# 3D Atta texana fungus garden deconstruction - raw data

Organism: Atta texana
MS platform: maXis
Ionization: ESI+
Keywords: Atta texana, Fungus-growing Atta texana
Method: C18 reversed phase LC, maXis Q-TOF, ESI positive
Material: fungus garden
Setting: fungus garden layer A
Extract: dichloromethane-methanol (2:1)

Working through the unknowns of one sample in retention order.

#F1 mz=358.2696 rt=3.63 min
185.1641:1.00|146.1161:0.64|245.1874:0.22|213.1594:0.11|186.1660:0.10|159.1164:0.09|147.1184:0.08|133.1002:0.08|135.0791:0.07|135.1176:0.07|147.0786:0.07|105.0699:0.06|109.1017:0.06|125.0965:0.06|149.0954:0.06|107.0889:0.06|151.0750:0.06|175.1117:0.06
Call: Best ion formula, uncertain: C18H36N3O4+.
Annotated peaks: m/z 245.1874 C15H23N3+• | m/z 213.1594 C11H21N2O2+ | m/z 185.1641 C10H21N2O+ | m/z 175.1117 C12H15O+ | m/z 159.1164 C12H15+ | m/z 151.0750 C9H11O2+ | m/z 149.0954 C10H13O+ | m/z 135.1176 C10H15+ | m/z 125.0965 C8H13O+ | m/z 109.1017 C8H13+ | m/z 105.0699 C8H9+

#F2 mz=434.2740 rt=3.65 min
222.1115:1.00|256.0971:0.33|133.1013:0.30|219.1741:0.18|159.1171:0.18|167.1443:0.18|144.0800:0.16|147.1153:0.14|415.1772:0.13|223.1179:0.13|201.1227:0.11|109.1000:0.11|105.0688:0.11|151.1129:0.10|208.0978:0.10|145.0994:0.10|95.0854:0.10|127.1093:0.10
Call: Best ion formula, uncertain: C21H40NO8+.
Annotated peaks: m/z 223.1179 C9H19O6+ | m/z 222.1115 C12H16NO3+ | m/z 219.1741 C15H23O+ | m/z 159.1171 C12H15+ | m/z 105.0688 C8H9+ | m/z 95.0854 C7H11+

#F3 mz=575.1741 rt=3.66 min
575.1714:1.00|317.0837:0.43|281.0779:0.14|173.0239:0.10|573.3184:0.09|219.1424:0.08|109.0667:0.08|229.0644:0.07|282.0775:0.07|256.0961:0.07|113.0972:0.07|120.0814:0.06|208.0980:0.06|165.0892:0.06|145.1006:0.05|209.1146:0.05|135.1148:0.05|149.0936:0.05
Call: Low-mass fragments fit 120.0814 C8H10N+.

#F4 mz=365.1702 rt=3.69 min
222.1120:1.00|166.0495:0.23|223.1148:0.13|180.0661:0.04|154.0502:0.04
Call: C18H25N2O6+; most likely C18H24N2O6 as [M+H]+. No structure assigned.
Annotated peaks: m/z 222.1120 C12H16NO3+ | m/z 180.0661 C9H10NO3+ | m/z 166.0495 C8H8NO3+ | m/z 154.0502 C7H8NO3+

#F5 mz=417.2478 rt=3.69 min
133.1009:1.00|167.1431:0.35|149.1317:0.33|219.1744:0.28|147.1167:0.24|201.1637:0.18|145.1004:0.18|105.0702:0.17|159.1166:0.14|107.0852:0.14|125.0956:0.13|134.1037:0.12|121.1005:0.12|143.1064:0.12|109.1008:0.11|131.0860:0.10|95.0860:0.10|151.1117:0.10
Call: C21H37O8+; most likely C21H36O8 as [M+H]+. No structure assigned.
Annotated peaks: m/z 219.1744 C15H23O+ | m/z 201.1637 C15H21+ | m/z 167.1431 C11H19O+ | m/z 159.1166 C12H15+ | m/z 151.1117 C10H15O+ | m/z 149.1317 C11H17+ | m/z 147.1167 C11H15+ | m/z 143.1064 C8H15O2+ | m/z 131.0860 C10H11+ | m/z 125.0956 C8H13O+ | m/z 109.1008 C8H13+ | m/z 107.0852 C8H11+ | m/z 105.0702 C8H9+ | m/z 95.0860 C7H11+

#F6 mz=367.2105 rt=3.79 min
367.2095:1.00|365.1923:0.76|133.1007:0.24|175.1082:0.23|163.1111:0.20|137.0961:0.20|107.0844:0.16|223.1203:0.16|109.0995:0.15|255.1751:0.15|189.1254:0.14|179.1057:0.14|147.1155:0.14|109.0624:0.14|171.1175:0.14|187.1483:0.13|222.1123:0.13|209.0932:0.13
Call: Best ion formula, uncertain: C20H31O6+.

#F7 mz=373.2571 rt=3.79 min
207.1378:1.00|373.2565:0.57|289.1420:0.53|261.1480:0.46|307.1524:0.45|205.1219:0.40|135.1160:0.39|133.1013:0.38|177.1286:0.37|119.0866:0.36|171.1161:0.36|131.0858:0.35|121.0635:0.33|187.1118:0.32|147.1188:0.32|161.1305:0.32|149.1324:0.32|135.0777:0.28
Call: Low-mass fragments fit 171.1161 C13H15+, 149.1324 C11H17+, 135.1160 C10H15+, 131.0858 C10H11+.

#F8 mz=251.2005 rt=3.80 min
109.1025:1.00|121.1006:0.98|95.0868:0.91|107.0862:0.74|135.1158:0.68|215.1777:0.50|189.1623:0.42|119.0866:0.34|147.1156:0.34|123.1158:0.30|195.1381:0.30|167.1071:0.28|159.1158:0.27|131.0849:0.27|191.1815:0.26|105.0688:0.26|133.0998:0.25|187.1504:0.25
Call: C16H27O2+; most likely C16H26O2 as [M+H]+. No structure assigned.

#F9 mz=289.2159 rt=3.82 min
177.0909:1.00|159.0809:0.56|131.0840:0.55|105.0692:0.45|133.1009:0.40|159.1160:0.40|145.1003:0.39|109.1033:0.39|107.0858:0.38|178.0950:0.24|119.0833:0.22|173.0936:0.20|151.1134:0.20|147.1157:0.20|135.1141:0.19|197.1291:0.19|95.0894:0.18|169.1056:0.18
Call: Ion formula C19H29O2+; adduct and structure open.

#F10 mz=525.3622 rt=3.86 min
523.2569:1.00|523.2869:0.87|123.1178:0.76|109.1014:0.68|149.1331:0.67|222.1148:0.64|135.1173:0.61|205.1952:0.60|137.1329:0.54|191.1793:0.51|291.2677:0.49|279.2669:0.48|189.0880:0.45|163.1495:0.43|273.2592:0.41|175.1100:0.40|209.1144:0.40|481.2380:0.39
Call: Low-mass fragments fit 149.1331 C11H17+, 137.1329 C10H17+, 135.1173 C10H15+, 109.1014 C8H13+.

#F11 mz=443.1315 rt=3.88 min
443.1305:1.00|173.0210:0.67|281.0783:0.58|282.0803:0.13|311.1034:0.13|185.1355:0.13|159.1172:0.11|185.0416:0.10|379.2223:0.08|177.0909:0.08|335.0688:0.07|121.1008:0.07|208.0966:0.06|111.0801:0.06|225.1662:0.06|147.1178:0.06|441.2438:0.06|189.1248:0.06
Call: Best ion formula, uncertain: C21H24NaO9+.
Annotated peaks: m/z 443.1305 C21H24NaO9+ precursor | m/z 281.0783 C15H14NaO4+ | m/z 189.1248 C11H18NaO+ | m/z 185.0416 C6H10NaO5+ | m/z 177.0909 C11H13O2+ | m/z 173.0210 C8H6NaO3+ | m/z 159.1172 C12H15+ | m/z 111.0801 C7H11O+

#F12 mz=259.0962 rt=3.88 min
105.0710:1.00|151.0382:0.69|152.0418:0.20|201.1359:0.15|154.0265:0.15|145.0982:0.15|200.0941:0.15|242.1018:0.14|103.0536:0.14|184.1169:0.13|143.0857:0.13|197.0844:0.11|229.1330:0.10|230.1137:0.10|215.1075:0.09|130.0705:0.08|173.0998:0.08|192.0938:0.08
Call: Best ion formula, uncertain: C15H15O4+.

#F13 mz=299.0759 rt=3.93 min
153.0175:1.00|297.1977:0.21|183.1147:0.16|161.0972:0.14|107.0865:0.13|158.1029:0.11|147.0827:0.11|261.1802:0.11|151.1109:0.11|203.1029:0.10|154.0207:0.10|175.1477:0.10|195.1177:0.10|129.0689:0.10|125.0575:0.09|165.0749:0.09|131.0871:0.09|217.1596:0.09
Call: Best ion formula, uncertain: C13H15O8+. This ion alone may not settle the call.

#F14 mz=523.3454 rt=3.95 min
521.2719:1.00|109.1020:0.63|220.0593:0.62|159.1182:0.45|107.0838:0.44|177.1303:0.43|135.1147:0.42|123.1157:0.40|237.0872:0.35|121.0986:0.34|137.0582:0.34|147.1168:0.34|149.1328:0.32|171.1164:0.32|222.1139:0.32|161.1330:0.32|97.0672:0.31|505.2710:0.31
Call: Low-mass fragments fit 171.1164 C13H15+, 161.1330 C12H17+, 149.1328 C11H17+, 147.1168 C11H15+.

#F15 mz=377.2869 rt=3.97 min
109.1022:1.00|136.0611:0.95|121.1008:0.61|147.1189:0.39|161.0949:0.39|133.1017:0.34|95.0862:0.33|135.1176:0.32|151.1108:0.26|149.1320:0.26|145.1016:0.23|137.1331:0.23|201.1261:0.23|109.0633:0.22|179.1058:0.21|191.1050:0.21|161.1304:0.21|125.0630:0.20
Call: Low-mass fragments fit 149.1320 C11H17+, 137.1331 C10H17+, 135.1176 C10H15+, 95.0862 C7H11+.

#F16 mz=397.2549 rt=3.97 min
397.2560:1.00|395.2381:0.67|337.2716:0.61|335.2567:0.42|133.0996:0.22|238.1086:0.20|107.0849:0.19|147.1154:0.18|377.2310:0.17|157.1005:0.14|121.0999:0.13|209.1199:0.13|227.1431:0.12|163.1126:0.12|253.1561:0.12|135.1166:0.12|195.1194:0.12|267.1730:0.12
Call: Low-mass fragments fit 157.1005 C12H13+, 135.1166 C10H15+, 107.0849 C8H11+.

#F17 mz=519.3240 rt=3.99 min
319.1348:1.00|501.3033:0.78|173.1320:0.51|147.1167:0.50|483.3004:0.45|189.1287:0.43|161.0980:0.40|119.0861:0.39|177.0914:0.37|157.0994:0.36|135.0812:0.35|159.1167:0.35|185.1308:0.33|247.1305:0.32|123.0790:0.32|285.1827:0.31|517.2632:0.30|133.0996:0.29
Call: Low-mass fragments fit 173.1320 C13H17+, 159.1167 C12H15+, 147.1167 C11H15+, 119.0861 C9H11+.

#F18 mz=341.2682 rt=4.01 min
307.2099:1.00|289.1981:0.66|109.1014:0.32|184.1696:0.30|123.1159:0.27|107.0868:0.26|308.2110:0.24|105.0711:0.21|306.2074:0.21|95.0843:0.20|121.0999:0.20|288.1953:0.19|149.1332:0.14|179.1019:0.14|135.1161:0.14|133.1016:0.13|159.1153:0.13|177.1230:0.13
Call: C20H37O4+; most likely C20H36O4 as [M+H]+. No structure assigned. Some main peaks are unassigned, so the spectrum may be mixed.

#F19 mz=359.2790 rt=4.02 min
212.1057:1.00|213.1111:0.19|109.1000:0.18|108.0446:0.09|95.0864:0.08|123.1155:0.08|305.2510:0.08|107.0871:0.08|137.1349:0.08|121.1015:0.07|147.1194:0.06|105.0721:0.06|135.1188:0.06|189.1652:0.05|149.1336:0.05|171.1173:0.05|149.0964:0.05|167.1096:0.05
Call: Best ion formula, uncertain: C20H39O5+. Some main peaks are unassigned, so the spectrum may be mixed.

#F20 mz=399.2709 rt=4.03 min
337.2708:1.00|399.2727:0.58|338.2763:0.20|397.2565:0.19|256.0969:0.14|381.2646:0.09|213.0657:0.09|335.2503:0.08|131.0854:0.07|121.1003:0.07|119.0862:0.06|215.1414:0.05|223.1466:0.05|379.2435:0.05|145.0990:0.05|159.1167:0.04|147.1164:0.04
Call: Best ion formula, uncertain: C20H40NaO6+. A better scan would help confirm this.
Annotated peaks: m/z 399.2727 C20H40NaO6+ precursor | m/z 337.2708 C19H38NaO3+ loss of CH2O3 | m/z 159.1167 C12H15+ | m/z 147.1164 C11H15+ | m/z 131.0854 C10H11+ | m/z 119.0862 C9H11+

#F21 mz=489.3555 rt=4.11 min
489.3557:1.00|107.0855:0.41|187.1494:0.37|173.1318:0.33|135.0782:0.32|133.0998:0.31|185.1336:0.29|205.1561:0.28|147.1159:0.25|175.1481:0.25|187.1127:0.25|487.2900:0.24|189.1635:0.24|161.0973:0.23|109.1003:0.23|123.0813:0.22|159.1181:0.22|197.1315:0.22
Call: Best ion formula, uncertain: C30H49O5+.

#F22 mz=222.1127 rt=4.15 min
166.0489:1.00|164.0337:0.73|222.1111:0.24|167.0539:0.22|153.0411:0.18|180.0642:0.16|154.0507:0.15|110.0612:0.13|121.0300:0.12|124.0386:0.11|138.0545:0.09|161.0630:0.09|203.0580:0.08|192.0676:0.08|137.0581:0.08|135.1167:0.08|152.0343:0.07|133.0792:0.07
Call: Best ion formula, uncertain: C12H16NO3+.
Annotated peaks: m/z 222.1111 C12H16NO3+ precursor | m/z 166.0489 C8H8NO3+ loss of C4H8 | m/z 164.0337 C8H6NO3+ loss of C4H10 | m/z 154.0507 C7H8NO3+ loss of C5H8 | m/z 153.0411 C7H7NO3+• | m/z 152.0343 C7H6NO3+ loss of C5H10 | m/z 138.0545 C7H8NO2+ loss of C5H8O | m/z 135.1167 C10H15+ loss of C2HNO3 | m/z 124.0386 C6H6NO2+ loss of C6H10O

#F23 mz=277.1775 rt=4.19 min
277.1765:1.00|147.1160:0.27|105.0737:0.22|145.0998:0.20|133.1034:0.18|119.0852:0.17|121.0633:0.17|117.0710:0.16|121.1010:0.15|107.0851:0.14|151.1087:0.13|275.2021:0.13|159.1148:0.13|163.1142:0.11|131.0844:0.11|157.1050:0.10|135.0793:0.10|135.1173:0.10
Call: Best ion formula, uncertain: C15H26NaO3+.

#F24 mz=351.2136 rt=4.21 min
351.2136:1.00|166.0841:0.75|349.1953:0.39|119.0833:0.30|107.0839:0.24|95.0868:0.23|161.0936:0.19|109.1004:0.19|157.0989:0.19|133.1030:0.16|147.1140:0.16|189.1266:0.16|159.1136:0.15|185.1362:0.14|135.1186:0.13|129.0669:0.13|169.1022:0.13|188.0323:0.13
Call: Best ion formula, uncertain: C18H32NaO5+. This spectrum alone may not be enough to confirm it.
Annotated peaks: m/z 351.2136 C18H32NaO5+ precursor | m/z 189.1266 C13H17O+ | m/z 161.0936 C9H14NaO+ | m/z 109.1004 C8H13+

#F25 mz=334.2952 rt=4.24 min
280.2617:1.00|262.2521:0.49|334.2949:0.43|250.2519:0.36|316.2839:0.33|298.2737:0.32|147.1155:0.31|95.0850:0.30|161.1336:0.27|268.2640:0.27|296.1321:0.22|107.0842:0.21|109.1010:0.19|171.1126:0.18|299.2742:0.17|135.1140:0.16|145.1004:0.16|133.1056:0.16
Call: Ion formula C18H40NO4+; adduct and structure open.
